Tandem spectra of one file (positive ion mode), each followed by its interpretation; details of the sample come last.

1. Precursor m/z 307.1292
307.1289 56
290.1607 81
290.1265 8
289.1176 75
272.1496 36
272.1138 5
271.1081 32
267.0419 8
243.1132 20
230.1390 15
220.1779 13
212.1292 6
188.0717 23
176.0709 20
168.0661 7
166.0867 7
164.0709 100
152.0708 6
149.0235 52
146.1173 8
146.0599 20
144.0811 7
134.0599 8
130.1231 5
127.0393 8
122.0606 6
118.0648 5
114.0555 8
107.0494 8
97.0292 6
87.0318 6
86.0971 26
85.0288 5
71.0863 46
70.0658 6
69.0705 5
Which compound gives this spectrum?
Best ion formula, uncertain: C15H19N2O5+. This ion alone may not settle the call. RT = 198 s.
Peak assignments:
69.0705 C5H9+
70.0658 C4H8N+
71.0863 C5H11+
85.0288 C4H5O2+
86.0971 C5H12N+
97.0292 C5H5O2+
107.0494 C7H7O+
114.0555 C5H8NO2+
118.0648 C8H8N+
122.0606 C7H8NO+
127.0393 C6H7O3+
134.0599 C8H8NO+
144.0811 C10H10N+
146.0599 C9H8NO+
149.0235 C8H5O3+
152.0708 C8H10NO2+
164.0709 C9H10NO2+
166.0867 C9H12NO2+
168.0661 C8H10NO3+
176.0709 C10H10NO2+
188.0717 C11H10NO2+
243.1132 C14H15N2O2+
271.1081 C15H15N2O3+
307.1289 precursor

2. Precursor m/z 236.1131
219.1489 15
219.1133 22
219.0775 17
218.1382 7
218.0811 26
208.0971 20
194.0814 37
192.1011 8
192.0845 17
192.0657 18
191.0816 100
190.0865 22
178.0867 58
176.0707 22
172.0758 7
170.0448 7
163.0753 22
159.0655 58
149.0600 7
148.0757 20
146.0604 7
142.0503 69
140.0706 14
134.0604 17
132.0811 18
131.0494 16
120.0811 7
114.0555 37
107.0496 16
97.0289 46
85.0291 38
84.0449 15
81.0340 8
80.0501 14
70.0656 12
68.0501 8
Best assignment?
Best ion formula, uncertain: C9H18NO6+. The call may need more than this one scan. RT = 198 s

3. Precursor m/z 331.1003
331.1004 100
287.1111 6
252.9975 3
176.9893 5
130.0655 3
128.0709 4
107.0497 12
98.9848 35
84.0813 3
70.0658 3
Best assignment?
Neutral losses: CO2 to 287.1111. Small ions: 130.0655 C9H8N+, 128.0709 C6H10NO2+, 107.0497 C7H7O+, 84.0813 C5H10N+, 70.0658 C4H8N+. No formula scored well. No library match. RT = 198 s

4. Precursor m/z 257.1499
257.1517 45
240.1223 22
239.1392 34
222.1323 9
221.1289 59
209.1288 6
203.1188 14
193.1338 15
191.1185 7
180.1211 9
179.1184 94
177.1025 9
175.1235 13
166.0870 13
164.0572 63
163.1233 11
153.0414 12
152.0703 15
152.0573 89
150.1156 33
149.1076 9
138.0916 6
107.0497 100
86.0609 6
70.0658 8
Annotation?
Best ion formula, uncertain: C12H21N2O4+. RT = 198 s.
Peak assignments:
70.0658 C4H8N+
86.0609 C4H8NO+
107.0497 C7H7O+
138.0916 C8H12NO+
149.1076 C9H13N2+
150.1156 C9H14N2+•
152.0703 C8H10NO2+
163.1233 C10H15N2+
166.0870 C9H12NO2+
175.1235 C11H15N2+
177.1025 C10H13N2O+
179.1184 C10H15N2O+
191.1185 C11H15N2O+
193.1338 C11H17N2O+
203.1188 C12H15N2O+
209.1288 C11H17N2O2+
221.1289 C12H17N2O2+
239.1392 C12H19N2O3+
257.1517 precursor

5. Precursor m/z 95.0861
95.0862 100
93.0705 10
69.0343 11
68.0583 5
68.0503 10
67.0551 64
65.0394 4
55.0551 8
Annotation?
Neutral losses: C2H4 to 67.0551. Small ions: 93.0705 C7H9+. No formula scored well. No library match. RT = 200 s

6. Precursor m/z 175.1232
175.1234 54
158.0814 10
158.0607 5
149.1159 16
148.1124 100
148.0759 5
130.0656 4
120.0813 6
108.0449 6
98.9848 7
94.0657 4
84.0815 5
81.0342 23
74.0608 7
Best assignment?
C11H15N2+; most likely C11H14N2 as [M+H]+. No structure assigned. RT = 200 s.
Peak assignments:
84.0815 C5H10N+
94.0657 C6H8N+
120.0813 C8H10N+
130.0656 C9H8N+
148.1124 C10H14N+
175.1234 precursor

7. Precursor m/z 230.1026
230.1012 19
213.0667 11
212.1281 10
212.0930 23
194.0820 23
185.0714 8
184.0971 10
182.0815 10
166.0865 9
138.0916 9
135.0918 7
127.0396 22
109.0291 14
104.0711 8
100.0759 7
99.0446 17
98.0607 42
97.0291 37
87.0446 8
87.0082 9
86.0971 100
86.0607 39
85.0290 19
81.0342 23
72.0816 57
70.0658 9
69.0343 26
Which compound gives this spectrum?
Likely Linamarin, CC(C)(C#N)OC1OC(CO)C(O)C(O)C1O or a close isomer (C10H17NO6, [M+H-H2O]+). RT = 200 s.
Peak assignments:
69.0343 C4H5O+
70.0658 C4H8N+
72.0816 C4H10N+
81.0342 C5H5O+
85.0290 C4H5O2+
86.0607 C4H8NO+
86.0971 C5H12N+
87.0082 C3H3O3+
87.0446 C4H7O2+
97.0291 C5H5O2+
98.0607 C5H8NO+
99.0446 C5H7O2+
100.0759 C5H10NO+
104.0711 C4H10NO2+
109.0291 C6H5O2+
127.0396 C6H7O3+
138.0916 C8H12NO+
166.0865 C9H12NO2+
182.0815 C9H12NO3+
184.0971 C9H14NO3+
194.0820 C10H12NO3+
212.0930 C10H14NO4+
230.1012 precursor
Ranked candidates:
Linamarin, CC(C)(C#N)OC1OC(CO)C(O)C(O)C1O as [M+H-H2O]+: 44%
O=C(O)CC=CCC(=O)NCCCC(=O)O as [M+H]+ (in silico): 4%
not listed: 52%

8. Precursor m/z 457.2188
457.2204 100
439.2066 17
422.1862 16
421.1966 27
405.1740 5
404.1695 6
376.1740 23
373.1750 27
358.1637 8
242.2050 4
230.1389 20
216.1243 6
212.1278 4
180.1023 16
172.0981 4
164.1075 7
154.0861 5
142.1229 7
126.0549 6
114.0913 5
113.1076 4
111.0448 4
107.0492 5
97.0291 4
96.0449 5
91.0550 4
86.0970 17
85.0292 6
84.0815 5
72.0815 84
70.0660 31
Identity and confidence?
Small ions: 164.1075 C10H14NO+, 142.1229 C8H16NO+, 114.0913 C6H12NO+, 107.0492 C7H7O+, 97.0291 C5H5O2+, 96.0449 C5H6NO+, 86.0970 C5H12N+, 85.0292 C4H5O2+, 84.0815 C5H10N+, 72.0815 C4H10N+. No formula scored well. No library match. RT = 201 s

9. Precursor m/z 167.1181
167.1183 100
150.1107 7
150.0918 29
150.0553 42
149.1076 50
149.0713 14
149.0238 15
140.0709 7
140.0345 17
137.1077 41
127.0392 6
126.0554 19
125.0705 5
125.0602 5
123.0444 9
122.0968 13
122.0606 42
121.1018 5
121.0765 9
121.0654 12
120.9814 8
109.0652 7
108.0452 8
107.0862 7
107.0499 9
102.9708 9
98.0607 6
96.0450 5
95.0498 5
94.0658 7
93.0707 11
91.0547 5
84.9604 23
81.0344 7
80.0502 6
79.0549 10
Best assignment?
C9H15N2O+; most likely C9H14N2O as [M+H]+. No structure assigned. RT = 201 s.
Peak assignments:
79.0549 C6H7+
80.0502 C5H6N+
81.0344 C5H5O+
91.0547 C7H7+
93.0707 C7H9+
94.0658 C6H8N+
95.0498 C6H7O+
96.0450 C5H6NO+
98.0607 C5H8NO+
107.0499 C7H7O+
107.0862 C8H11+
108.0452 C6H6NO+
109.0652 C7H9O+
121.0654 C8H9O+
121.0765 C7H9N2+
122.0606 C7H8NO+
122.0968 C8H12N+
125.0705 C6H9N2O+
137.1077 C8H13N2+
149.1076 C9H13N2+
150.0918 C9H12NO+
167.1183 precursor

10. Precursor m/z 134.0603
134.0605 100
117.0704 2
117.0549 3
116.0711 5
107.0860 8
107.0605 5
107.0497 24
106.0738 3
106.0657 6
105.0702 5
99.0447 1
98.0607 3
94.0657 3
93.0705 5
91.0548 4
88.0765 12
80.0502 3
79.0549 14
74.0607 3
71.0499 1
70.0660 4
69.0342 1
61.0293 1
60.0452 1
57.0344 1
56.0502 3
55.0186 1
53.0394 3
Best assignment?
Composition C8H8NO+; not identified further. This scan alone may not settle the call. RT = 202 s

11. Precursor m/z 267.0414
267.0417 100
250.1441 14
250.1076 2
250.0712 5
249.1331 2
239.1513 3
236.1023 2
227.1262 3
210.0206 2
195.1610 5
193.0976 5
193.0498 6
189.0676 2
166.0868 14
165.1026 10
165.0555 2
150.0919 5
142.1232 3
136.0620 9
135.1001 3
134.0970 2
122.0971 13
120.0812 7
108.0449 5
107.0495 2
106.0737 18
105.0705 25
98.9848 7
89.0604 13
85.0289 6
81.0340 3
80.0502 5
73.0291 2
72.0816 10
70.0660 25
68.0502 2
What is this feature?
Small ions: 136.0620 C5H6N5+, 107.0495 C7H7O+, 105.0705 C8H9+, 85.0289 C4H5O2+, 81.0340 C5H5O+, 73.0291 C3H5O2+. No formula scored well. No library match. RT = 202 s

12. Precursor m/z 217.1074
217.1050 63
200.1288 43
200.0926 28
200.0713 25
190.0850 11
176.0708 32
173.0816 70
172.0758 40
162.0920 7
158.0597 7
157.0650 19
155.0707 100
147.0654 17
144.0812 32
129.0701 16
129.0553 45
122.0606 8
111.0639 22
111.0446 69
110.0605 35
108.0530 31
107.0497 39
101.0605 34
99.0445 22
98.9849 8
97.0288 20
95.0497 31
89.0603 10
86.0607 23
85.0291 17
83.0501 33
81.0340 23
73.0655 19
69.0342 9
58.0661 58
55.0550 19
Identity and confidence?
Neutral losses: C6H10O5 to 55.0550. Small ions: 173.0816 C8H13O4+, 155.0707 C8H11O3+, 144.0812 C10H10N+, 129.0553 C6H9O3+, 122.0606 C7H8NO+, 111.0446 C6H7O2+, 110.0605 C6H8NO+, 101.0605 C5H9O2+, 99.0445 C5H7O2+, 97.0288 C5H5O2+, 95.0497 C6H7O+, 89.0603 C4H9O2+, 86.0607 C4H8NO+, 85.0291 C4H5O2+, 81.0340 C5H5O+, 73.0655 C4H9O+, 69.0342 C4H5O+. No formula scored well. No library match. RT = 203 s

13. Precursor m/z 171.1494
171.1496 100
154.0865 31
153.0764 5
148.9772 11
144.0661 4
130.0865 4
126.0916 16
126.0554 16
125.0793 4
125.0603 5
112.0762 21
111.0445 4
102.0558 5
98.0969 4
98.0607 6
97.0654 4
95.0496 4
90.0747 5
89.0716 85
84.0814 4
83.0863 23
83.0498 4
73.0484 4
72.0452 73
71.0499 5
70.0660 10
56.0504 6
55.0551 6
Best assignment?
C9H19N2O+; most likely C9H18N2O as [M+H]+. No structure assigned. RT = 204 s.
Peak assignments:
55.0551 C4H7+
56.0504 C3H6N+
70.0660 C4H8N+
71.0499 C4H7O+
72.0452 C3H6NO+
83.0498 C5H7O+
83.0863 C6H11+
84.0814 C5H10N+
89.0716 C3H9N2O+
97.0654 C6H9O+
98.0607 C5H8NO+
98.0969 C6H12N+
112.0762 C6H10NO+
126.0916 C7H12NO+
171.1496 precursor
Ranked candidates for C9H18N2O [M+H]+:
3-Cyclohexyl-1,1-dimethylurea, CN(C)C(=O)NC1CCCCC1: 41%
not listed: 59%

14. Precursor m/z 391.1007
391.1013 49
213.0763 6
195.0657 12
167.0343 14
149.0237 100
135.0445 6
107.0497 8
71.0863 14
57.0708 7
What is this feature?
C14H24KO10+; most likely C14H24O10 as [M+K]+. No structure assigned. This ion alone may not settle the call. RT = 204 s.
Peak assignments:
57.0708 C4H9+
71.0863 C5H11+
107.0497 C7H7O+
135.0445 C8H7O2+
149.0237 C8H5O3+
167.0343 C8H7O4+
195.0657 C10H11O4+
213.0763 C10H13O5+
391.1013 precursor

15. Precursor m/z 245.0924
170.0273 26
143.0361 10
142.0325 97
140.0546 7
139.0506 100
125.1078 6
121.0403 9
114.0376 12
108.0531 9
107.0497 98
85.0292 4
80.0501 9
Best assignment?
Best ion formula, uncertain: C13H13N2O3+. RT = 206 s.
Peak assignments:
80.0501 C5H6N+
85.0292 C4H5O2+
107.0497 C7H7O+
121.0403 C6H5N2O+
139.0506 C6H7N2O2+

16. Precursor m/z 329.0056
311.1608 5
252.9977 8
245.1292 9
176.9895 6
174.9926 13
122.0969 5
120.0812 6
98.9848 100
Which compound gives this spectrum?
Small ions: 122.0969 C8H12N+, 120.0812 C8H10N+. No formula scored well. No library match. RT = 207 s

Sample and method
Source: Cyrtopodium glutiniferum
Mass spectrometer: Q Exactive Plus
Preparation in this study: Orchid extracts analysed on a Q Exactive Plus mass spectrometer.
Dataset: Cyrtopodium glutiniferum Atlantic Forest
